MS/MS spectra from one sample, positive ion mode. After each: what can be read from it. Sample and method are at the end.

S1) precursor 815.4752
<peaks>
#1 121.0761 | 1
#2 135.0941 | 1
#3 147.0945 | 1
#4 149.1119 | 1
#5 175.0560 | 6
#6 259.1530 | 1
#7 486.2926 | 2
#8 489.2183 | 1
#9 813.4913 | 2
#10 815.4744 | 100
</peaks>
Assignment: Fragments with one fitting formula: 121.0761 C7H9N2+. Formula: undetermined. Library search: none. RT 403 s.

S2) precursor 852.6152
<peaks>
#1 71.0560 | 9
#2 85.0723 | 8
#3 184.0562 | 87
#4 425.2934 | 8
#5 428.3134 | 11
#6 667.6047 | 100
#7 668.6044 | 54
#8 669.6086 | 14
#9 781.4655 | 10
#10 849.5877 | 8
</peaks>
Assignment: Best ion formula, uncertain: C48H87NO9P+. RT 499 s.
Peak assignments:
428.3134 = C20H47NO6P+
667.6047 = C45H79O3+

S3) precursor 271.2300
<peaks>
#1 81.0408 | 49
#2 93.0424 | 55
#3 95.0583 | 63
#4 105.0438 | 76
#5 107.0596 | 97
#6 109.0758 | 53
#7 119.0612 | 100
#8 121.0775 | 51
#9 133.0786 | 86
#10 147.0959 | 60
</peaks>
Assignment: Formula: undetermined. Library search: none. RT 414 s.

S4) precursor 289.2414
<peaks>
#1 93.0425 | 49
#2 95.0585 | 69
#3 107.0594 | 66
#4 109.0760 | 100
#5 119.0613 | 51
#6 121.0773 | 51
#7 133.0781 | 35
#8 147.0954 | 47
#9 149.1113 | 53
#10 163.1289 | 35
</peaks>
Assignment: Formula: undetermined. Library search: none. RT 456 s.

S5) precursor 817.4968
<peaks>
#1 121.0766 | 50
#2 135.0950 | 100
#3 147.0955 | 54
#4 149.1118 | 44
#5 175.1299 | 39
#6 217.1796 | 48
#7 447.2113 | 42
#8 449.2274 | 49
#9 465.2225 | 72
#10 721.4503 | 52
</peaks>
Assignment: Fragments with one fitting formula: 121.0766 C7H9N2+. Formula: undetermined. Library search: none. RT 418 s.

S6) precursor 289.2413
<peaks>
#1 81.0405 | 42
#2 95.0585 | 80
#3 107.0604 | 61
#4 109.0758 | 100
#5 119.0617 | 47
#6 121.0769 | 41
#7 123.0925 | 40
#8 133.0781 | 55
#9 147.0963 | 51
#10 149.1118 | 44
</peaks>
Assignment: Formula: undetermined. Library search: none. RT 461 s.

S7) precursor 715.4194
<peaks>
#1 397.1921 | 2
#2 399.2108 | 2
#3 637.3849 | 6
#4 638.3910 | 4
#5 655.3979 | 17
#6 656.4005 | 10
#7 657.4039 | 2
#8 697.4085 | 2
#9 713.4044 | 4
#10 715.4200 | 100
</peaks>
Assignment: Best ion formula, uncertain: C42H60NaO8+. Another ion of the same compound would help confirm this. RT 398 s.
Peak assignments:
637.3849 = C40H54NaO5+
655.3979 = C40H56NaO6+
697.4085 = C42H58NaO7+
715.4200 = precursor

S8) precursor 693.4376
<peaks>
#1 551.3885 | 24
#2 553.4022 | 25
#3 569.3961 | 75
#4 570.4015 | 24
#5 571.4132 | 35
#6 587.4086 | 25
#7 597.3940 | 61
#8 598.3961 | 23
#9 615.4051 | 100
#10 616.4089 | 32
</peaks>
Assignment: Best ion formula, uncertain: C42H61O8+. RT 404 s.

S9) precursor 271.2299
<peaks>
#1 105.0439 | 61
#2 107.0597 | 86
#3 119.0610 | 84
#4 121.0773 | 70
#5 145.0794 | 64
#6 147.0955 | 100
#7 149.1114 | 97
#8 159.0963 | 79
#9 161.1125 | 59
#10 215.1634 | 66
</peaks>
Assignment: Formula: undetermined. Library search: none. RT 458 s.

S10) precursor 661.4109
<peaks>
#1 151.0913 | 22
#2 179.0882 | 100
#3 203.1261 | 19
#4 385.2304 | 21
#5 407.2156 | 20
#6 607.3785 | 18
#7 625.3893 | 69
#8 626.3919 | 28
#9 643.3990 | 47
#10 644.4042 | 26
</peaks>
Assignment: Precursor loses H2O to 643.3990, 2 H2O to 625.3893, 3 H2O to 607.3785. Formula: undetermined. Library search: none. RT 406 s.

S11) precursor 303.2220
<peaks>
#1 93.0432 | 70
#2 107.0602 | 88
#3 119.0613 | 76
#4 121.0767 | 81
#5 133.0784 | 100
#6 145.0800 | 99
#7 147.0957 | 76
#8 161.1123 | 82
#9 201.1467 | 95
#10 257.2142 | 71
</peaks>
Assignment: Formula: undetermined. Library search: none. RT 407 s.

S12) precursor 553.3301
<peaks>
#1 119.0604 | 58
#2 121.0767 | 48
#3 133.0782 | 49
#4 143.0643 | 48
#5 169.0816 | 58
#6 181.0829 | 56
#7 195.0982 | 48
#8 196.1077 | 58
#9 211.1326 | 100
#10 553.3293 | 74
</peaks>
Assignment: Fragments with one fitting formula: 119.0604 C7H7N2+. Formula: undetermined. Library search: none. RT 412 s.

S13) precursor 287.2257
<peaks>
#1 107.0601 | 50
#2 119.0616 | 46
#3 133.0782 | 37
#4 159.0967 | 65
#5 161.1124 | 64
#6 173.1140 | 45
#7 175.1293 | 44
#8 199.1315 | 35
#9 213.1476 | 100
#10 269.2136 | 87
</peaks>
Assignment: Precursor loses H2O to 269.2136. Formula: undetermined. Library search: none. RT 427 s.

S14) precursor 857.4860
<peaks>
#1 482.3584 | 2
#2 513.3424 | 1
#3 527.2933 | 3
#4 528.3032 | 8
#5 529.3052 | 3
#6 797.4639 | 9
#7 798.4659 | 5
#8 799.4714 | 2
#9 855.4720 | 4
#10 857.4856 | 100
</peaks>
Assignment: Precursor loses C2H4O2 to 797.4639. Formula: undetermined. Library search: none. RT 433 s.

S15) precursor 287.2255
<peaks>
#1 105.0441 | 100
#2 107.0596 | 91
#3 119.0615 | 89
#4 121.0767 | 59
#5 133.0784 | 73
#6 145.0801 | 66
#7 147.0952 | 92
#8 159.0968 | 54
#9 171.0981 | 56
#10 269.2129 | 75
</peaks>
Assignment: Formula: undetermined. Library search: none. RT 440 s.

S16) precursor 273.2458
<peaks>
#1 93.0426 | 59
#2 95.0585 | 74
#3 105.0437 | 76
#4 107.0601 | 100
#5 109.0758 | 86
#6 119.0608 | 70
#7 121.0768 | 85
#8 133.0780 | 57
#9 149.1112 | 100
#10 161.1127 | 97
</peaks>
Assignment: Formula: undetermined. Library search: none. RT 445 s.

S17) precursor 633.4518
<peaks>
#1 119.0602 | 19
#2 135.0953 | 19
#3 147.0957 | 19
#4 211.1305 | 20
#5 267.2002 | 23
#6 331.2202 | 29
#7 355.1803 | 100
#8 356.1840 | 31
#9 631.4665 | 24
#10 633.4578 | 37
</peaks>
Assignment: Fragments with one fitting formula: 119.0602 C7H7N2+. Formula: undetermined. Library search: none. RT 484 s.

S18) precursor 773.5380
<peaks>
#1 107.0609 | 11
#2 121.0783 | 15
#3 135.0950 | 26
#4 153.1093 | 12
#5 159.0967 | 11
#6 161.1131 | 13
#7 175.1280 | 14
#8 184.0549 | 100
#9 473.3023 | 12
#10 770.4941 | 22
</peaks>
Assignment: Fragments with one fitting formula: 107.0609 C6H7N2+. Formula: undetermined. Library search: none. RT 463 s.

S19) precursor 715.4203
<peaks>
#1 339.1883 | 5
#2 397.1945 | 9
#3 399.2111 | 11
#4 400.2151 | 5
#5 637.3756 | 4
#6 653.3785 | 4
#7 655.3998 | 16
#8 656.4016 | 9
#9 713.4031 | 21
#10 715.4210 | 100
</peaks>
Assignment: Best ion formula, uncertain: C42H60NaO8+. Another ion of the same compound would help confirm this. RT 400 s.

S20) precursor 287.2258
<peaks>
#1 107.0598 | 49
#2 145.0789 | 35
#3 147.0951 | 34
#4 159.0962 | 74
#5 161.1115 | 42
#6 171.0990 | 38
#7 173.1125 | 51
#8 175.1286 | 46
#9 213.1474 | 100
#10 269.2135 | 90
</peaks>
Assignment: Formula: undetermined. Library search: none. RT 423 s.

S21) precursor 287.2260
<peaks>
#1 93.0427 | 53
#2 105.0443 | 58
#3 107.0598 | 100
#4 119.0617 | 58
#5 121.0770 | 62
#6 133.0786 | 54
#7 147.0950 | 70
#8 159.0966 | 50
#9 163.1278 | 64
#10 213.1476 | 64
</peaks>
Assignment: Formula: undetermined. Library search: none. RT 436 s.

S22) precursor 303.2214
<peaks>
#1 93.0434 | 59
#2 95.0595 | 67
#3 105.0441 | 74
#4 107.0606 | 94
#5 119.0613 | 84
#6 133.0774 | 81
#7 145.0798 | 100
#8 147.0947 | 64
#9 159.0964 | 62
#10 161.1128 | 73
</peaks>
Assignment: Formula: undetermined. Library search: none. RT 409 s.

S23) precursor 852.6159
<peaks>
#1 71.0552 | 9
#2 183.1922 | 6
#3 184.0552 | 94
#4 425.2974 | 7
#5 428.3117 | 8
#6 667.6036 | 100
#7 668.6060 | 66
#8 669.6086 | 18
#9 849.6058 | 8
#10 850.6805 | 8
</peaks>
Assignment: Best ion formula, uncertain: C48H87NO9P+. RT 503 s.

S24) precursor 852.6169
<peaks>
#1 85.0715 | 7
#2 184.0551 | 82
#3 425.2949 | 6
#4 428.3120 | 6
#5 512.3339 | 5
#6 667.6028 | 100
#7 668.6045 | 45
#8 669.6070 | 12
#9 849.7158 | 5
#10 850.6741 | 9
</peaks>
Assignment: Best ion formula, uncertain: C48H87NO9P+. RT 497 s.
Peak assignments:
428.3120 = C20H47NO6P+
512.3339 = C24H51NO8P+
667.6028 = C45H79O3+

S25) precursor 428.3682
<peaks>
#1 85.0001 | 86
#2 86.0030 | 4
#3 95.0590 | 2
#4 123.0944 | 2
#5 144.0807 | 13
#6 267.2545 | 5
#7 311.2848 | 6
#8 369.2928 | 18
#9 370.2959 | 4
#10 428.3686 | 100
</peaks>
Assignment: Precursor loses C3H9N to 369.2928. Fragments with one fitting formula: 144.0807 C10H10N+. Formula: undetermined. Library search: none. RT 399 s.

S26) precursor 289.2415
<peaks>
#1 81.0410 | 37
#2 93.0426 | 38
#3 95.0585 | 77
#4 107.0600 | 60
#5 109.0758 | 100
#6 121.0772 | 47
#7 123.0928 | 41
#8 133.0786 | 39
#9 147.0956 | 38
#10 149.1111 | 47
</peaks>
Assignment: Formula: undetermined. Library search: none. RT 458 s.

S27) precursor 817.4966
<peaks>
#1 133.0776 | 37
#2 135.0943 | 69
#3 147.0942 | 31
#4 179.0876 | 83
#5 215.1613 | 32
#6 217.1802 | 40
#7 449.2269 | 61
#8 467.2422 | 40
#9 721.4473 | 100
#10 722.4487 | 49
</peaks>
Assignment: Formula: undetermined. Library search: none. RT 421 s.

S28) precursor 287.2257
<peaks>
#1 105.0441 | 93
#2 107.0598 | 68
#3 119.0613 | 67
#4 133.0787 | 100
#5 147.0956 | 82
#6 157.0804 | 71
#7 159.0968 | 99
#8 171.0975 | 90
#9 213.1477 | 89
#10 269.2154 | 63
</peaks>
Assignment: Precursor loses H2O to 269.2154. Formula: undetermined. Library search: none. RT 438 s.

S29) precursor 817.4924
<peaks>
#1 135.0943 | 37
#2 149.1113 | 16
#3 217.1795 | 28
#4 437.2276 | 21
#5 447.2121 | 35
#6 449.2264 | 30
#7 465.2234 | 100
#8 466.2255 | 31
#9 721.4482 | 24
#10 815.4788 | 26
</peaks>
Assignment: Formula: undetermined. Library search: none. RT 396 s.

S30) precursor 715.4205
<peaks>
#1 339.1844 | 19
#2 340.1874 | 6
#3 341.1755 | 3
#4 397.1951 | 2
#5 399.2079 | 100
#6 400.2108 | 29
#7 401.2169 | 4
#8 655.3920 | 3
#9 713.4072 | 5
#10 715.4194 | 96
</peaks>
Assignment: Best ion formula, uncertain: C42H60NaO8+. Another ion of the same compound would help confirm this. RT 404 s.

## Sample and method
Source: Sarcophyton glaucum
Mass spectrometer: maXis
Study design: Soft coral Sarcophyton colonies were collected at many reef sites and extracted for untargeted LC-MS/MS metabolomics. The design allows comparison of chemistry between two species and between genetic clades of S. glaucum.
Method: C18 reverse phase, ESI positive, maXis
Extract: dichloromethane-methanol (1:1)
Genotype: clade F
Material: soft coral tissue, dried
Latitude and longitude as deposited: 7.18 N, 134.36 E
Project: Sarcophyton coral samples from Palau
Accession: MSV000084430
